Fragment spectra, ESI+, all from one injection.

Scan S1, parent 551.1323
520.113, 10000 C31H20O8+•
551.132, 7334 C32H23O9+ (precursor)
401.100, 5649 C24H17O6+
519.106, 5425 C31H19O8+ (CH4O lost)
504.082, 1996 C30H16O8+•
386.077, 1832 C23H14O6+•
521.119, 1669
491.111, 1328 C30H19O7+ (C2H4O2 lost)
536.109, 962
151.039, 853 C8H7O3+
Which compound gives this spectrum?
C32H23O9+; most likely C32H22O9 as [M+H]+. No structure assigned. Confidence 0.83. Observed at 7.0 min.

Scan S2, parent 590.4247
89.059, 10000
133.086, 6890
71.085, 4011 C5H11+
291.231, 3213 C19H31O2+
85.101, 2467 C6H13+
247.205, 2290 C17H27O+
177.112, 2217
121.064, 2144 C8H9O+
57.070, 1733 C4H9+
165.091, 1691 C10H13O2+
What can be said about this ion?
Tentatively CCCCCCCCCc1ccc(OCCOCCOCCOCCOCCOCCOCCOCCO)cc1 or a related isomer (C31H56O9, [M+NH4]+). Confidence 0.52. Observed at 7.1 min.
Ranked candidates for C31H56O9 [M+NH4]+: 30% CCCCCCCCCc1ccc(OCCOCCOCCOCCOCCOCCOCCOCCO)cc1 | 20% CCCCCCC(C)(C)c1ccc(OCCOCCOCCOCCOCCOCCOCCOCCO)cc1 | 50% none of these

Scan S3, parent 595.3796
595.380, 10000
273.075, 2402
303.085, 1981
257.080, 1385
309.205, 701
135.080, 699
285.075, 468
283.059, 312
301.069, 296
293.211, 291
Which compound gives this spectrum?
Tentative composition C31H56NaO9+. This ion alone may not settle the call. Observed at 7.1 min.

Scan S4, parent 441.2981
441.297, 10000 C28H41O4+ (precursor)
89.059, 9995
69.070, 9482 C5H9+
121.065, 8809 C8H9O+
71.085, 7495 C5H11+
133.086, 5322
57.070, 5195 C4H9+
81.070, 5093 C6H9+
95.085, 5010 C7H11+
165.091, 4775 C10H13O2+
What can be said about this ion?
Ion formula C28H41O4+; adduct and structure open. This scan alone may not settle the call. Confidence 0.95. Observed at 7.1 min.

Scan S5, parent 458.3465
315.179, 10000 C16H27O6+
89.059, 8989
121.064, 6538 C8H9O+
133.086, 6167
71.085, 5317 C5H11+
165.091, 4897 C10H13O2+
85.101, 3210 C6H13+
441.320, 2849 C25H45O6+ (NH3 lost)
57.070, 2380 C4H9+
209.116, 2072 C12H17O3+
Best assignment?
Tentatively CCCCCCCCCc1ccc(OCCOCCOCCOCCOCCO)cc1 or a related isomer (C25H44O6, [M+NH4]+). Confidence 0.51. Observed at 7.1 min.
Ranked candidates for C25H44O6 [M+NH4]+: 28% CCCCCCC(C)(C)c1ccc(OCCOCCOCCOCCOCCO)cc1 | 14% CCCCCCCCCc1ccc(OCCOCCOCCOCCOCCO)cc1 | 58% none of these

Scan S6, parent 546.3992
89.059, 10000
133.086, 6748
71.085, 4053 C5H11+
121.064, 3091 C8H9O+
291.231, 2993 C19H31O2+
85.101, 2598 C6H13+
247.205, 2452 C17H27O+
165.091, 2300 C10H13O2+
529.372, 2136 C29H53O8+ (NH3 lost)
177.112, 2107
Identity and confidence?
Tentatively CCCCCCCCCc1ccc(OCCOCCOCCOCCOCCOCCOCCO)cc1 or a related isomer (C29H52O8, [M+NH4]+). Likely class: Benzene and substituted derivatives. Confidence 0.52. Observed at 7.1 min.
Ranked candidates for C29H52O8 [M+NH4]+: 22% CCCCCCCCCc1ccc(OCCOCCOCCOCCOCCOCCOCCO)cc1 | 18% CCCCCCC(C)(C)c1ccc(OCCOCCOCCOCCOCCOCCOCCO)cc1 | 60% none of these

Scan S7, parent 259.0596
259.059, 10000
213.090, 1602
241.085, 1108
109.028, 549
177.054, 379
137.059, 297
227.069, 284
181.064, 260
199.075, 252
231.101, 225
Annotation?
Tentative composition C14H11O5+. Observed at 7.1 min.

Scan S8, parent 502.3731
89.059, 10000
133.086, 6509
359.205, 4399 C18H31O7+
71.085, 4280 C5H11+
121.064, 4280 C8H9O+
165.091, 3599 C10H13O2+
291.231, 2861
85.101, 2715 C6H13+
485.346, 2585 C27H49O7+ (NH3 lost)
247.205, 2211 C17H27O+
What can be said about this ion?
Tentatively CCCCCCCCCc1ccc(OCCOCCOCCOCCOCCOCCO)cc1 or a related isomer (C27H48O7, [M+NH4]+). Confidence 0.51. Observed at 7.1 min.
Ranked candidates for C27H48O7 [M+NH4]+: 21% CCCCCCC(C)(C)c1ccc(OCCOCCOCCOCCOCCOCCO)cc1 | 14% CCCCCCCCCc1ccc(OCCOCCOCCOCCOCCOCCO)cc1 | 65% none of these

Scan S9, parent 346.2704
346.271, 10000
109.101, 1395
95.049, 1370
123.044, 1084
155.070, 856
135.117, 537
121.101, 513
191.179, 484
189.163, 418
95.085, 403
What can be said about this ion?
Low-mass fragments fit 135.117 C10H15+, 123.044 C7H7O2+, 121.101 C9H13+, 109.101 C8H13+, 95.085 C7H11+, 95.049 C6H7O+. No formula scored well. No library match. Observed at 7.2 min.

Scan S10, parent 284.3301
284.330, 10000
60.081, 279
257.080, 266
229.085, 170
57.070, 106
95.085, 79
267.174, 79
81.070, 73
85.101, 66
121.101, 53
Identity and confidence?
Ion formula C19H42N+; adduct and structure open. Observed at 7.2 min.

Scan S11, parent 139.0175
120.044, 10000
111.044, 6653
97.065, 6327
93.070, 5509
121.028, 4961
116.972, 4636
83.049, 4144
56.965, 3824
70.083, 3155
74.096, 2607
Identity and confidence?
No formula scored well. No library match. Observed at 7.2 min.

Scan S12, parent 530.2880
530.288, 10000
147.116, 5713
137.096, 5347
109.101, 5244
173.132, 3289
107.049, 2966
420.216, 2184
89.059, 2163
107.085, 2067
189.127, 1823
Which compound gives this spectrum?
Low-mass fragments fit 173.132 C13H17+, 147.116 C11H15+, 137.096 C9H13O+, 109.101 C8H13+, 107.085 C8H11+, 107.049 C7H7O+, 89.059 C4H9O2+. Possible markers: 89.059 (polyethylene glycol unit). No formula scored well. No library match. Observed at 7.2 min.

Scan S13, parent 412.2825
214.107, 10000
182.117, 6685 C10H16NO2+
412.283, 4614 C26H38NO3+ (precursor)
394.273, 2192 C26H36NO2+ (H2O lost)
170.117, 1604 C9H16NO2+
213.163, 1260 C16H21+
129.054, 1062 C6H9O3+
196.096, 988 C10H14NO3+
225.163, 978 C17H21+
231.174, 903 C16H23O+
Identity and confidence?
Ion formula C26H38NO3+; adduct and structure open. Likely class: Prenol lipids. Confidence 0.99. Observed at 7.2 min.

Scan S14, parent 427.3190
71.049, 10000 C4H7O+
427.322, 7246 C28H43O3+ (precursor)
214.107, 6382
69.070, 5474 C5H9+
409.310, 3491
95.085, 2793 C7H11+
161.132, 2664 C12H17+
267.174, 2634 C19H23O+
191.106, 2388 C12H15O2+
107.085, 2343 C8H11+
What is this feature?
C28H43O3+; most likely C28H42O3 as [M+H]+. No structure assigned. Confidence 0.74. Observed at 7.2 min.

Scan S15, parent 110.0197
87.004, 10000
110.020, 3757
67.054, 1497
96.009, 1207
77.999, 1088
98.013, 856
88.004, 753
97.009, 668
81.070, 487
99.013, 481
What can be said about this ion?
Likely magnesium adduct ion: MgC2H4N3O+. This scan alone may not settle the call. Confidence 0.89. Observed at 7.2 min.

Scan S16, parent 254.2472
254.247, 10000 C16H32NO+ (precursor)
83.085, 5356 C6H11+
69.070, 4282 C5H9+
97.101, 4089 C7H13+
219.210, 3904 C16H27+ (H2O + NH3 lost)
237.221, 3313 C16H29O+ (NH3 lost)
57.070, 2666 C4H9+
81.070, 2487 C6H9+
135.116, 2452 C10H15+
95.085, 2266 C7H11+
Identity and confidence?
C16H32NO+; most likely C16H31NO as [M+H]+. No structure assigned. Likely class: Fatty Acyls. Confidence 0.75. Observed at 7.2 min.

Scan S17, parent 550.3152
532.304, 10000 C33H42NO5+ (H2O lost)
550.315, 3442 C33H44NO6+ (precursor)
533.308, 2035
135.080, 1733 C9H11O+
265.179, 1704 C16H25O3+
184.073, 1660 C9H12O4+•
104.107, 1155 C5H14NO+
488.314, 849 C32H42NO3+ (CH2O3 lost)
490.294, 765 C31H40NO4+ (C2H4O2 lost)
500.279, 665 C32H38NO4+ (CH6O2 lost)
What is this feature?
C33H44NO6+; most likely C33H43NO6 as [M+H]+. No structure assigned. Confidence 0.78. Observed at 7.2 min.

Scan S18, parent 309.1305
309.130, 10000 C14H22NaO6+ (precursor)
95.085, 437 C7H11+
69.070, 391 C5H9+
81.070, 360 C6H9+
93.070, 339 C7H9+
67.054, 322 C5H7+
109.101, 304 C8H13+
133.101, 271 C10H13+
83.085, 255 C6H11+
207.065, 247 C11H11O4+
Identity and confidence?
C14H22NaO6+; most likely C14H22O6 as [M+Na]+. No structure assigned. Confidence 0.71. Observed at 7.3 min.

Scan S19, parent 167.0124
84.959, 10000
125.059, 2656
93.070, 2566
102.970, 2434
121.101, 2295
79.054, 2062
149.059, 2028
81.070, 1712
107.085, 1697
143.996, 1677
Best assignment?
Tentative composition C11H3O2+. Possibly formed in the source. Observed at 7.3 min.

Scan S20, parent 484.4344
484.434, 10000 C29H58NO4+ (precursor)
340.320, 9692 C21H42NO2+
283.262, 4880 C18H35O2+
73.028, 3577 C3H5O2+
102.091, 2375 C5H12NO+
341.323, 1160
62.060, 1093 C2H8NO+
85.065, 1000 C5H9O+
123.116, 976 C9H15+
129.091, 912 C7H13O2+
What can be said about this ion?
Tentative composition C29H58NO4+. Confidence 0.88. Observed at 7.3 min.

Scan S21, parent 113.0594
113.059, 10000 C6H9O2+ (precursor)
69.033, 6533 C4H5O+ (C2H4O lost)
96.081, 638
79.054, 363
70.065, 302
70.029, 295
69.070, 288 C5H9+ (CO2 lost)
Best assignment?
[M+H-H2O]+ of C6H10O3; best candidate, uncertain: (Hydroxyethyl)methacrylate, C=C(C)C(=O)OCCO. Confidence 0.67. Observed at 7.4 min.
Ranked candidates for C6H10O3 [M+H-H2O]+: 67% (Hydroxyethyl)methacrylate, C=C(C)C(=O)OCCO | 33% none of these

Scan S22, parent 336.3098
89.059, 10000
151.096, 5859 C6H15O4+
229.959, 4050
57.070, 3184 C4H9+
196.112, 3035
81.070, 2686 C6H9+
133.085, 2507
71.085, 2362 C5H11+
95.085, 2303 C7H11+
85.101, 2133 C6H13+
Identity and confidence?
[M+NH4]+ of C18H38O4; probably Triethylene Glycol Monododecyl Ether, CCCCCCCCCCCCOCCOCCOCCO or a near isomer. Confidence 0.71. Observed at 7.4 min.
Ranked candidates for C18H38O4 [M+NH4]+: 71% Triethylene Glycol Monododecyl Ether, CCCCCCCCCCCCOCCOCCOCCO | 29% none of these

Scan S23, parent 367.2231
367.223, 10000 C22H32NaO3+ (precursor)
177.052, 9209 C8H10NaO3+
218.078, 502
178.055, 444
Annotation?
Tentative composition C22H32NaO3+. Likely class: Prenol lipids. Confidence 0.81. Observed at 7.4 min.
Ranked candidates for C22H32O3 [M+Na]+: 19% Tricycloalternarene 4a, COC1CCC(=O)C2=C1OC1(C)CC=C(C(C)CCC=C(C)C)C1C2 | 16% Tricycloalternarene 4b, COC1CCC2=C(CC3C(C(C)CCC=C(C)C)=CCC3(C)O2)C1=O | 65% none of these

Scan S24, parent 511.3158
511.316, 10000 C25H48N2NaO5S+ (precursor)
377.319, 1153 C20H45N2O2S+
381.253, 693 C19H38N2NaO2S+
378.322, 541
493.305, 385 C25H46N2NaO4S+ (H2O lost)
159.116, 349 C12H15+
157.101, 338 C12H13+
437.242, 212 C21H38N2NaO4S+ (C4H10O lost)
301.118, 173 C11H22N2NaO4S+
69.070, 156 C5H9+
What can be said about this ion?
Tentative composition C25H48N2NaO5S+. Confidence 0.56. Observed at 7.4 min.
Ranked candidates for C25H48N2O5S [M+Na]+: 18% CCCCCCCCCCCCCC(=O)SCCNC(=O)CCNC(=O)C(O)C(C)(C)CO (in silico) | 82% none of these

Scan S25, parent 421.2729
69.070, 10000 C5H9+
421.271, 7759 C28H37O3+ (precursor)
107.085, 3928 C8H11+
83.085, 3586 C6H11+
279.137, 3291 C19H19O2+
57.070, 2800 C4H9+
95.085, 2710 C7H11+
89.059, 2466
251.142, 2294 C18H19O+
71.085, 2089 C5H11+
What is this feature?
Tentative composition C28H37O3+. Confidence 0.80. Observed at 7.4 min.

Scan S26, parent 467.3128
467.313, 10000 C28H44NaO4+ (precursor)
109.101, 1809 C8H13+
389.283, 1718 C28H37O+ (H7NaO3 lost)
107.085, 1416 C8H11+
71.049, 1318 C4H7O+
67.054, 1072 C5H7+
81.070, 958 C6H9+
95.085, 917 C7H11+
319.205, 747
57.070, 698 C4H9+
Identity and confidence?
Tentative composition C28H44NaO4+. This ion alone may not settle the call. Confidence 0.54. Observed at 7.5 min.

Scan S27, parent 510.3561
377.319, 10000 C28H41+
159.116, 2301 C12H15+
157.101, 2103 C12H13+
378.322, 1519
69.070, 959 C5H9+
171.116, 640 C13H15+
What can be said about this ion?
Tentative composition C32H48NO4+. Confidence 0.88. Observed at 7.5 min.

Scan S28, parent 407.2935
407.293, 10000 C28H39O2+ (precursor)
154.049, 8374
211.111, 8271 C15H15O+
237.127, 7871 C17H17O+
71.085, 7539 C5H11+
173.096, 6182 C12H13O+
210.112, 5835
95.085, 4846 C7H11+
69.070, 4563 C5H9+
265.158, 4297 C19H21O+
Annotation?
Tentative composition C28H39O2+. This ion alone may not settle the call. Confidence 0.77. Observed at 7.5 min.

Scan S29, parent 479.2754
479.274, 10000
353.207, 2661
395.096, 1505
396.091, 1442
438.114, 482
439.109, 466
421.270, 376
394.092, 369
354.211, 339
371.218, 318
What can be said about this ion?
Ion formula C28H40NaO5+; adduct and structure open. This scan alone may not settle the call. Observed at 7.5 min.

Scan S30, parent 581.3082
285.075, 10000 C16H13O5+
562.480, 7300
516.476, 5293
563.299, 4333 C34H43O7+ (H2O lost)
563.483, 3872
69.070, 3677 C5H9+
315.085, 3298 C17H15O6+
453.189, 2776 C26H29O7+
517.479, 2399
534.487, 2329
What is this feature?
Tentative composition C34H45O8+. This scan alone may not settle the call. Confidence 0.86. Observed at 7.6 min.

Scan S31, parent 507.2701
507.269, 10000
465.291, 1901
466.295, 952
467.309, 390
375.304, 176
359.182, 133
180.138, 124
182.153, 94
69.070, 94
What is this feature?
Ion formula C29H40NaO6+; adduct and structure open. This ion alone may not settle the call. Observed at 7.6 min.

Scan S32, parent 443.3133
153.091, 10000 C9H13O2+
221.117, 9736 C13H17O3+
69.070, 8379 C5H9+
135.080, 4385 C9H11O+
93.070, 4099 C7H9+
147.116, 3760 C11H15+
83.085, 3315 C6H11+
425.302, 2688
107.085, 2605 C8H11+
95.085, 2013 C7H11+
Annotation?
C28H43O4+; most likely C28H42O4 as [M+H]+. No structure assigned. Confidence 0.73. Observed at 7.6 min.

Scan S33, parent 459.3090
69.070, 10000 C5H9+
315.231, 6743 C21H31O2+
125.132, 3535 C9H17+
83.085, 2944 C6H11+
127.075, 2542 C7H11O2+
57.070, 2029 C4H9+
81.070, 1073 C6H9+
191.106, 950 C12H15O2+
316.234, 927
245.153, 898 C16H21O2+
What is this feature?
Tentatively Chaxine B, CC(C)C(C)C=CC(C)C1CCC2C(=CC(=O)OC3(C)CCC(O)CC3=O)C(=O)CCC21C or a related isomer (C28H42O5, [M+H]+). Confidence 0.52. Observed at 7.6 min.
Ranked candidates for C28H42O5 [M+H]+: 38% Chaxine B, CC(C)C(C)C=CC(C)C1CCC2C(=CC(=O)OC3(C)CCC(O)CC3=O)C(=O)CCC21C | 22% CC(C)C(C)C=CC(C)C1CCC2C(=CC(=O)OC3CCC(C)(O)C(=O)C3)C(=O)CCC21C | 40% none of these

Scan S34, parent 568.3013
568.301, 10000 C34H43NNaO5+ (precursor)
298.068, 199 C14H13NNaO5+
269.080, 141 C16H13O4+
550.290, 112 C34H41NNaO4+ (H2O lost)
244.058, 98 C11H11NNaO4+
201.163, 82 C15H21+
119.085, 75 C9H11+
435.177, 74
70.089, 68
419.181, 62 C24H28NaO5+
What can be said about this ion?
C34H43NNaO5+; most likely C34H43NO5 as [M+Na]+. No structure assigned. This ion alone may not settle the call. Confidence 0.82. Observed at 7.6 min.

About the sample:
Source: Alternaria
Instrument: Q Exactive
Preparation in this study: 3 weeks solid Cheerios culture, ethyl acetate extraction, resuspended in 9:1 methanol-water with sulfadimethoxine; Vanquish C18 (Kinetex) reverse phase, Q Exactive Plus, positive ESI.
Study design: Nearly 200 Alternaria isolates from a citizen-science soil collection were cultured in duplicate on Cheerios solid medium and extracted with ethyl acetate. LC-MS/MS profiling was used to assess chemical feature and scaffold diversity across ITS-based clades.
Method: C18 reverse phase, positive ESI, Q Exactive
Material: fungal culture extract
Extract: ethyl acetate
Time: 3 weeks
Dataset: Chemical and Genetic Fungal Diversity
Keywords: LCMS, ALTERNARIA
